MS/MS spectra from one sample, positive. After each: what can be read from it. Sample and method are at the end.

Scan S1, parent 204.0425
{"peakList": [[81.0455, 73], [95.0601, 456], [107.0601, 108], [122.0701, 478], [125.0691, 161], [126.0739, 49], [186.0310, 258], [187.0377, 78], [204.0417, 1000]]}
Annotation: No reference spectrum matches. No formula scored well. Precursor loses H2O to 186.0310. By mass alone: 107.0601 C6H7N2+, 95.0601 C5H7N2+. tR 3.0 min.

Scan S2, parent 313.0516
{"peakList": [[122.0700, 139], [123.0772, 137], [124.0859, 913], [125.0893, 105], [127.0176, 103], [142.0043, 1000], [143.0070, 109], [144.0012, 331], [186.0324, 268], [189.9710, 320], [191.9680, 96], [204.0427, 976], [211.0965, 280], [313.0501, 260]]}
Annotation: Tentatively Cc1cc(C)nc(NS(=O)(=O)c2ccc(N)c(Cl)c2)n1 (C12H13ClN4O2S, [M+H]+). tR 4.2 min.
Fragment ions: m/z 313.0501 C12H14ClN4O2S+ (precursor) | m/z 211.0965 C12H11N4+ | m/z 189.9710 C4H3ClN4OS+• | m/z 124.0859 C6H10N3+
Chance of each structure for C12H13ClN4O2S [M+H]+: 65% Cc1cc(C)nc(NS(=O)(=O)c2ccc(N)c(Cl)c2)n1 | 5% Cc1cc(C)nc(NS(=O)(=O)c2ccc(N)cc2Cl)n1 | 30% none of these

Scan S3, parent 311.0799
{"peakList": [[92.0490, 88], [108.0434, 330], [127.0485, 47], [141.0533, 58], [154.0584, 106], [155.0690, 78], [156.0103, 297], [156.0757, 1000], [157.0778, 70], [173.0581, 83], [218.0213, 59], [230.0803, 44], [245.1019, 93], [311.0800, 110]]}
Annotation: [M+H]+ of C12H14N4O4S, probably Sulfadimethoxine, COc1cc(NS(=O)(=O)c2ccc(N)cc2)nc(OC)n1. Likely class: Benzene and substituted derivatives. tR 4.4 min.
Fragment ions: m/z 311.0800 C12H15N4O4S+ (precursor) | m/z 245.1019 C12H13N4O2+ loss of H2O2S | m/z 156.0757 C6H10N3O2+ (piece *Nc1cc(OC)nc(OC)n1) | m/z 108.0434 C6H6NO+ | m/z 92.0490 C6H6N+ (piece *c1ccc(N)cc1)
Chance of each structure for C12H14N4O4S [M+H]+: 79% Sulfadimethoxine, COc1cc(NS(=O)(=O)c2ccc(N)cc2)nc(OC)n1 | 9% sulphamoprine, COc1cc(OC)nc(NS(=O)(=O)c2ccc(N)cc2)n1 | 5% Sulfadoxine, COc1ncnc(NS(=O)(=O)c2ccc(N)cc2)c1OC | 7% none of these

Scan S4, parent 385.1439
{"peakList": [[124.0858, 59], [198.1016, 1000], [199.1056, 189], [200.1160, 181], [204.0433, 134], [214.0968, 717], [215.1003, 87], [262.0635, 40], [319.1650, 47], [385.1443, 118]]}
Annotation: C18H21N6O2S+; most likely C18H20N6O2S as [M+H]+. No structure assigned. tR 5.0 min.

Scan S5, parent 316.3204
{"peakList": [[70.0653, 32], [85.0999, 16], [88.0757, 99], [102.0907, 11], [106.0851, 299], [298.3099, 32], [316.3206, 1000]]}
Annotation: Composition C19H42NO2+; not identified further. tR 6.7 min.

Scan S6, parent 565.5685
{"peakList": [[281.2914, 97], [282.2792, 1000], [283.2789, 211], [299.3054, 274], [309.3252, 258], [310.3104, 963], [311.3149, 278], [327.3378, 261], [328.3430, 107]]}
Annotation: Likely N-[2-(hexadecanoylamino)ethyl]octadecanamide, CCCCCCCCCCCCCCCCCC(=O)NCCNC(=O)CCCCCCCCCCCCCCC or a close isomer (C36H72N2O2, [M+H]+). Likely class: Fatty Acyls. tR 8.9 min.
Fragment ions: m/z 327.3378 C20H43N2O+ | m/z 310.3104 C20H40NO+ | m/z 309.3252 C20H41N2+ | m/z 299.3054 C18H39N2O+ | m/z 282.2792 C18H36NO+
Chance of each structure for C36H72N2O2 [M+H]+: 73% N-[2-(hexadecanoylamino)ethyl]octadecanamide, CCCCCCCCCCCCCCCCCC(=O)NCCNC(=O)CCCCCCCCCCCCCCC | 27% none of these

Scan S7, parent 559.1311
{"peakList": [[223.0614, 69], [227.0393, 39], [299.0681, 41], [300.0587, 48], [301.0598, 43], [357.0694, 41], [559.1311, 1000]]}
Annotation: Reads as siloxane background ion. A better scan would help confirm this. tR 9.0 min.

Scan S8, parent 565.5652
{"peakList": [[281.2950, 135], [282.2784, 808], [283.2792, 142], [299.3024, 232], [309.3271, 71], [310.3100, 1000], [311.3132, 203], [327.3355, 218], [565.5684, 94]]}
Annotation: Likely N-[2-(hexadecanoylamino)ethyl]octadecanamide, CCCCCCCCCCCCCCCCCC(=O)NCCNC(=O)CCCCCCCCCCCCCCC or a close isomer (C36H72N2O2, [M+H]+). tR 9.4 min.
Fragment ions: m/z 565.5684 C36H73N2O2+ (precursor) | m/z 327.3355 C20H43N2O+ | m/z 310.3100 C20H40NO+ | m/z 309.3271 C20H41N2+ | m/z 282.2784 C18H36NO+ | m/z 281.2950 C18H37N2+
Chance of each structure for C36H72N2O2 [M+H]+: 73% N-[2-(hexadecanoylamino)ethyl]octadecanamide, CCCCCCCCCCCCCCCCCC(=O)NCCNC(=O)CCCCCCCCCCCCCCC | 27% none of these

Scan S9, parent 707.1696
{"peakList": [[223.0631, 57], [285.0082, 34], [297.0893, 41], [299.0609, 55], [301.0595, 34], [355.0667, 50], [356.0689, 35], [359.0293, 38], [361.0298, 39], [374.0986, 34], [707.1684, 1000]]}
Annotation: Reads as siloxane background ion. A better scan would help confirm this. tR 10.0 min.

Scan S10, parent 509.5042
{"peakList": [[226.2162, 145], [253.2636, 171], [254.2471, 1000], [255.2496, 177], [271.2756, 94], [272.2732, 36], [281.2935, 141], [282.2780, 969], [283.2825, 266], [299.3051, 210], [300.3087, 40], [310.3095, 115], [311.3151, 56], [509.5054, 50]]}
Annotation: [M+H]+ of C32H64N2O2; a weak lead is N-[2-(tetradecanoylamino)ethyl]hexadecanamide, CCCCCCCCCCCCCCCC(=O)NCCNC(=O)CCCCCCCCCCCCC or something close to it. Likely class: Fatty Acyls. tR 11.2 min.
Fragment ions: m/z 509.5054 C32H65N2O2+ (precursor) | m/z 310.3095 C20H40NO+ | m/z 299.3051 C18H39N2O+ | m/z 282.2780 C18H36NO+ | m/z 281.2935 C18H37N2+ | m/z 271.2756 C16H35N2O+ | m/z 254.2471 C16H32NO+ | m/z 253.2636 C16H33N2+ | m/z 226.2162 C14H28NO+
Chance of each structure for C32H64N2O2 [M+H]+: 50% N-[2-(tetradecanoylamino)ethyl]hexadecanamide, CCCCCCCCCCCCCCCC(=O)NCCNC(=O)CCCCCCCCCCCCC | 50% none of these

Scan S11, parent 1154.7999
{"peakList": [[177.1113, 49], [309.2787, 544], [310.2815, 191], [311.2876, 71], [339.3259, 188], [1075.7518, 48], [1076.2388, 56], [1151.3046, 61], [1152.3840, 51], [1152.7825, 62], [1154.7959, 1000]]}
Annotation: Best ion formula, uncertain: C54H104N15O12+. tR 11.2 min.
Fragment ions: m/z 1154.7959 C54H104N15O12+ (precursor) | m/z 1075.7518 C49H99N14O12+ loss of C5H5N | m/z 339.3259 C22H43O2+

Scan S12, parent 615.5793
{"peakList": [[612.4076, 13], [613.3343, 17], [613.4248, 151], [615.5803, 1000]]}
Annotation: Composition C38H76N2NaO2+; not identified further. Another ion of the same compound would help confirm this. tR 11.9 min.

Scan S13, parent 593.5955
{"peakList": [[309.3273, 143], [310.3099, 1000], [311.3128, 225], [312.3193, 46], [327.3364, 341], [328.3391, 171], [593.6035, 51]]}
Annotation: Likely CCCCCCCCCCCCCCCCCC(=O)NCCNC(=O)CCCCCCCCCCCCCCCCC or a close isomer (C38H76N2O2, [M+H]+). Likely class: Fatty Acyls. tR 11.9 min.
Fragment ions: m/z 593.6035 C38H77N2O2+ (precursor) | m/z 327.3364 C20H43N2O+ | m/z 310.3099 C20H40NO+ | m/z 309.3273 C20H41N2+
Chance of each structure for C38H76N2O2 [M+H]+: 75% CCCCCCCCCCCCCCCCCC(=O)NCCNC(=O)CCCCCCCCCCCCCCCCC | 25% none of these

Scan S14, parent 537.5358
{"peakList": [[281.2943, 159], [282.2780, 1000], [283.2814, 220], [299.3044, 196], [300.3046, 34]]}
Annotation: [M+H]+ of C34H68N2O2; a weak lead is N-[2-(hexadecanoylamino)ethyl]hexadecanamide, CCCCCCCCCCCCCCCC(=O)NCCNC(=O)CCCCCCCCCCCCCCC or something close to it. tR 12.0 min.
Fragment ions: m/z 299.3044 C18H39N2O+ | m/z 282.2780 C18H36NO+ | m/z 281.2943 C18H37N2+
Chance of each structure for C34H68N2O2 [M+H]+: 68% N-[2-(hexadecanoylamino)ethyl]hexadecanamide, CCCCCCCCCCCCCCCC(=O)NCCNC(=O)CCCCCCCCCCCCCCC | 32% none of these

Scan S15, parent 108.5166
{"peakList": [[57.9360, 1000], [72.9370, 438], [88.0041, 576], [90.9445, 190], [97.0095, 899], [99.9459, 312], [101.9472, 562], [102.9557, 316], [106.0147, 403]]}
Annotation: Reads as inorganic or metal-containing ion. A better scan would help confirm this. tR 13.2 min.

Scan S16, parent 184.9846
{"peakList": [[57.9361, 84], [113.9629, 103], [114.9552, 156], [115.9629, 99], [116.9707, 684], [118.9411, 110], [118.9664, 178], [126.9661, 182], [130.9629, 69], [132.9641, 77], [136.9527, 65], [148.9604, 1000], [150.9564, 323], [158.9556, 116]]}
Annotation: Reads as inorganic or metal-containing ion. tR 13.2 min.

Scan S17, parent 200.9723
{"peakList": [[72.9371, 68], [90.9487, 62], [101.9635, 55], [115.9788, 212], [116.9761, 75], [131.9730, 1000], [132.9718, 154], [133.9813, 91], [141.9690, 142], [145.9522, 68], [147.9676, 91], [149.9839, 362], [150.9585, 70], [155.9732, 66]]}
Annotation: Reads as inorganic or metal-containing ion. tR 13.4 min.

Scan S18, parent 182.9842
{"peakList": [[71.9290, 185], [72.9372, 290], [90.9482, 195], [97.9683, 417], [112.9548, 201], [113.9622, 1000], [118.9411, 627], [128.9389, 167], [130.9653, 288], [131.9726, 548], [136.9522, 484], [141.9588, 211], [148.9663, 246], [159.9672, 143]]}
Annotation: Reads as inorganic or metal-containing ion. tR 13.5 min.

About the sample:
MS platform: maXis
Study design: Food and beverage samples from Italy, including plants, insects, dairy and processed foods, were profiled by untargeted LC-MS/MS after ethanol-water extraction. The design is a survey of many food types, with no treatment groups.
Run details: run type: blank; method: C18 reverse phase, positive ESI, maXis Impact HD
Title: GFOP - Food - Italy - Italy plate2
